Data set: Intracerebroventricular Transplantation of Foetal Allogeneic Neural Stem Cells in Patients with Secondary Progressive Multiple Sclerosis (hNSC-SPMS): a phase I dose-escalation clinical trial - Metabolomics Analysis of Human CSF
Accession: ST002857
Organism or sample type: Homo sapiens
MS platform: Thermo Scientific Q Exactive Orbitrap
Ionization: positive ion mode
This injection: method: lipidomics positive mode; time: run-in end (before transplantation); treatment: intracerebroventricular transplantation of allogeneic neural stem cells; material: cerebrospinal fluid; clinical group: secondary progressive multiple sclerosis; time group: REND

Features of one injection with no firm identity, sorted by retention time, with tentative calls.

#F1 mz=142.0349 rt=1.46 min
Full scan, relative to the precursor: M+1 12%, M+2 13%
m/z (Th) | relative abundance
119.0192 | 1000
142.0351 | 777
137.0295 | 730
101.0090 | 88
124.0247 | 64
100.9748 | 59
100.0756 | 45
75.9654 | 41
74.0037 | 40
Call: Probably not a sample metabolite as such: magnesium adduct ion, MgC4H8NO3+. Estimated probability 0.95.

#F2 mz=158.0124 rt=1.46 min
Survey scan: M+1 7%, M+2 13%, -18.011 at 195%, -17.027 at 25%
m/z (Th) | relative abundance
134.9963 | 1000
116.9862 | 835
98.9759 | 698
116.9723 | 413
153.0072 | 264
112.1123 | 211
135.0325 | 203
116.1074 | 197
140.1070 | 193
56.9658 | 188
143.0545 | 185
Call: Likely inorganic or metal-containing ion. Estimated probability 0.80.

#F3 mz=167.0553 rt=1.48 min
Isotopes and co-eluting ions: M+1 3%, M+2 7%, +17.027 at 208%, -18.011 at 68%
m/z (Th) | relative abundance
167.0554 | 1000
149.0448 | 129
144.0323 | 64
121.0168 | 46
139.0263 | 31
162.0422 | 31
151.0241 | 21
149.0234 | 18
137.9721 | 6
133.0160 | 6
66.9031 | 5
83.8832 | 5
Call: Tentatively Xylonic acid, O=C(O)C(O)C(O)C(O)CO (C5H10O6, [M+H]+).

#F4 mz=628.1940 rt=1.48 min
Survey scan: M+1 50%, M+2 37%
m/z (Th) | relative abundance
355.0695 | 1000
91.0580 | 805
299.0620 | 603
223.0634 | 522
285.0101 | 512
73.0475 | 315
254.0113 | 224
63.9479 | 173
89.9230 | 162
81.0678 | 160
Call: Likely siloxane background ion. Estimated probability 0.95.

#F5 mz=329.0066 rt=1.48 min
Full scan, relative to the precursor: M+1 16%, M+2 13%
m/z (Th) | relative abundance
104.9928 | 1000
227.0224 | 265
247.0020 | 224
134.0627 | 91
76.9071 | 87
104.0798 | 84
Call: Tentative formulas, best first: C12H10FN2O4S2+ (score 0.13, explains 51%).

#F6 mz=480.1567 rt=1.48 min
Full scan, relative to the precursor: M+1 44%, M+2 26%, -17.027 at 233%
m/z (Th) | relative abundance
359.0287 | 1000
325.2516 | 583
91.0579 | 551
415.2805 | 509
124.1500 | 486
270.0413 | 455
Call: Ion formula probably C23H25F3N3O3S+. Another ion of the same compound would help confirm this. Much of the strong signal is not assigned to this ion.

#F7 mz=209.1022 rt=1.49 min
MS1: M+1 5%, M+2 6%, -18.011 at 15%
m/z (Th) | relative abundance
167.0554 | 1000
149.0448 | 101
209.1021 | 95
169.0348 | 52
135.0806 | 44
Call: Ion formula probably C8H17O6+. Estimated probability 0.56.
Ranked candidates for C8H16O6 [M+H]+: propan-2-yl (2S,3R,4R)-2,3,4,5-tetrahydroxypentanoate, CC(C)OC(=O)C(O)C(O)C(O)CO: 19%; something else: 81%
Annotated peaks: m/z 209.1021 precursor; m/z 167.0554 C5H11O6+ (C3H6 lost); m/z 149.0448 C5H9O5+ (C3H8O lost)

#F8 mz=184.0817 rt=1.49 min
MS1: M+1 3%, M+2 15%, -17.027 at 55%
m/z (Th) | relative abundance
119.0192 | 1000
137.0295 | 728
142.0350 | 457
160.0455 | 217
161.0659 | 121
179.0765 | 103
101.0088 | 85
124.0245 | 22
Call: Probably not a sample metabolite as such: magnesium adduct ion, MgC7H14NO3+. Estimated probability 0.67.

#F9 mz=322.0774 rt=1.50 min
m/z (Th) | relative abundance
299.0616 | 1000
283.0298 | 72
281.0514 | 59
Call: Likely siloxane background ion. Estimated probability 0.95.

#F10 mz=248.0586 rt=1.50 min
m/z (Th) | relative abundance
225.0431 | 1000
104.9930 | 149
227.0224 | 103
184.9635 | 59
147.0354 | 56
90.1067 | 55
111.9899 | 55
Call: Likely siloxane background ion. Estimated probability 0.95.

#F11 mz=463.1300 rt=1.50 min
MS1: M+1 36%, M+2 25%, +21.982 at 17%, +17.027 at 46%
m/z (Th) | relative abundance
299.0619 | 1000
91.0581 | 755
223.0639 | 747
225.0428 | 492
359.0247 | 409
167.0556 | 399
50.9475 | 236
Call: Ion formula probably C23H22F3N2O3S+. Estimated probability 0.90.
Annotated peaks: m/z 359.0247 C18H8F3NO2S+•; m/z 299.0619 C16H13NO3S+•; m/z 91.0581 C4H11S+

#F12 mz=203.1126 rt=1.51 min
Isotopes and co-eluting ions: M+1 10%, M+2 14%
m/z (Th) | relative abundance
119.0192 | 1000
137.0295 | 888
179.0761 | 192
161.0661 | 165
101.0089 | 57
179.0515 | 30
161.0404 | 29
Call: Probably not a sample metabolite as such: magnesium adduct ion, MgC8H19O4+. Estimated probability 0.80.

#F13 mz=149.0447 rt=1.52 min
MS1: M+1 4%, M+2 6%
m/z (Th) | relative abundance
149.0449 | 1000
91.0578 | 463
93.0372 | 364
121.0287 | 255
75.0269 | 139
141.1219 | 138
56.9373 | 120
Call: Composition C5H9O5+; not identified further. Another ion of the same compound would help confirm this.

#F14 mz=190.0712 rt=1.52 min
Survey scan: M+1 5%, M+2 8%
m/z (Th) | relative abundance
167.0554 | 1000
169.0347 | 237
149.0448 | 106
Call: Likely siloxane background ion. Estimated probability 0.95.

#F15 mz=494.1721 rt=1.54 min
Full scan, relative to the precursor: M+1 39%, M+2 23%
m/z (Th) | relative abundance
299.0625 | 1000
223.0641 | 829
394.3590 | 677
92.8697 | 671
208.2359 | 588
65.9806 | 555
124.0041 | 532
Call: Likely siloxane background ion. This scan alone may not settle the call. Estimated probability 0.93.

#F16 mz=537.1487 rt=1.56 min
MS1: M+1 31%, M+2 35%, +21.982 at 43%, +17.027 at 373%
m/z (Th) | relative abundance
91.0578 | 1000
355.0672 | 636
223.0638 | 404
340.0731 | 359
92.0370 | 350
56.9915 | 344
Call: Likely siloxane background ion. This scan alone may not settle the call. Estimated probability 0.93.

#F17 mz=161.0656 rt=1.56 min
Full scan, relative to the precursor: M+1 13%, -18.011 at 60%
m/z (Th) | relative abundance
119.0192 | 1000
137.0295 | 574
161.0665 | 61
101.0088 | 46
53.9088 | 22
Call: Probably not a sample metabolite as such: magnesium adduct ion, MgC5H13O4+. Estimated probability 0.81.

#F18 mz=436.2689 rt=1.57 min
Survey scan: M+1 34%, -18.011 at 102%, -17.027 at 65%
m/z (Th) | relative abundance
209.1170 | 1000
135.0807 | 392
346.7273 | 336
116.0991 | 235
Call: [M+NH4]+ of C24H34O6, probably CC(C)OCC(O)COc1ccc(C(C)(C)c2ccc(OCC(O)CO)cc2)cc1. Class: Benzene and substituted derivatives. This scan alone may not settle the call. Estimated probability 0.73.
Ranked candidates for C24H34O6 [M+NH4]+: CC(C)OCC(O)COc1ccc(C(C)(C)c2ccc(OCC(O)CO)cc2)cc1: 73%; something else: 27%
Annotated peaks: m/z 209.1170 C12H17O3+; m/z 135.0807 C9H11O+

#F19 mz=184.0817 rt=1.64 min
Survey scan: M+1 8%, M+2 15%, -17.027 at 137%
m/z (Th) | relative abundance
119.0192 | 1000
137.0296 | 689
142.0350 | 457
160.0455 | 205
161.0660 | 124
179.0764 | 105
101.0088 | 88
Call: Probably not a sample metabolite as such: magnesium adduct ion, MgC7H14NO3+. Estimated probability 0.67.
